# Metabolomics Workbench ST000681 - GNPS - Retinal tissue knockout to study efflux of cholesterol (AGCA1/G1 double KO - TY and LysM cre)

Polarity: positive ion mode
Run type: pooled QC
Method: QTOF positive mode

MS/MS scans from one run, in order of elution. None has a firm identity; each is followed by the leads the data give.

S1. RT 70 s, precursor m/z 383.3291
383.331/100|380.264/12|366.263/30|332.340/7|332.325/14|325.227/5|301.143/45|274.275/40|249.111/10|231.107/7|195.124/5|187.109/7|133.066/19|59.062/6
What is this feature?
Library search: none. No formula scored well.

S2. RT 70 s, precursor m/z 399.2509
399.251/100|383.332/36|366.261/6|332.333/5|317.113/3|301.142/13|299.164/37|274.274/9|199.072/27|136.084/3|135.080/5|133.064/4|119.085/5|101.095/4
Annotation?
Ion formula probably C18H40O7P+.

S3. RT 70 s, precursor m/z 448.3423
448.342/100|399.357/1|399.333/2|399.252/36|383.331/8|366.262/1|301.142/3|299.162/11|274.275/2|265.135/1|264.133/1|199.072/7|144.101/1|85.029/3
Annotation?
Ion formula probably C27H46NO4+. Possibly formed in the source.

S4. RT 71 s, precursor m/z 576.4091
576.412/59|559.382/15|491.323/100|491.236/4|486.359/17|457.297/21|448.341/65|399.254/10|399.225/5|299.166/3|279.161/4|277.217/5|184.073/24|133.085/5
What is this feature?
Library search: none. No formula scored well. Neutral losses: NH3 to 559.382.

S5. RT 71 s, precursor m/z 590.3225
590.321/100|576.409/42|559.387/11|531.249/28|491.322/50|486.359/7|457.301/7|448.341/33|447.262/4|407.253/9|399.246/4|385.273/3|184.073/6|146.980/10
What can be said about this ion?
Ion formula probably C30H50NNaO7P+.

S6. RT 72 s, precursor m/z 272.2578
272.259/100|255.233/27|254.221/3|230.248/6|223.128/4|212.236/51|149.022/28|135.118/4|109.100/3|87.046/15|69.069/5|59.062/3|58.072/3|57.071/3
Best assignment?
The ion is C16H34NO2+. This scan alone may not settle the call.
Peak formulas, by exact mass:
272.259: C16H34NO2+ precursor
255.233: C16H31O2+ (loss of NH3)
230.248: C14H32NO+ (loss of C2H2O)
212.236: C14H30N+ (loss of C2H4O2)
69.069: C5H9+

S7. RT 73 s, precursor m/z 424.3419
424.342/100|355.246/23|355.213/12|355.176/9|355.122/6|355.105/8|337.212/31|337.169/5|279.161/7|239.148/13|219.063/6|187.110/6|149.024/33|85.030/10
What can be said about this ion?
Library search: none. No formula scored well.

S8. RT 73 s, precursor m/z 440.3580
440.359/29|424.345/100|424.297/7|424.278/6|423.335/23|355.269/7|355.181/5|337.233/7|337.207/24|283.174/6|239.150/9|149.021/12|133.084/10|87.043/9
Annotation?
Ion formula probably C22H50NO7+. Much of the strong signal is not assigned to this ion.
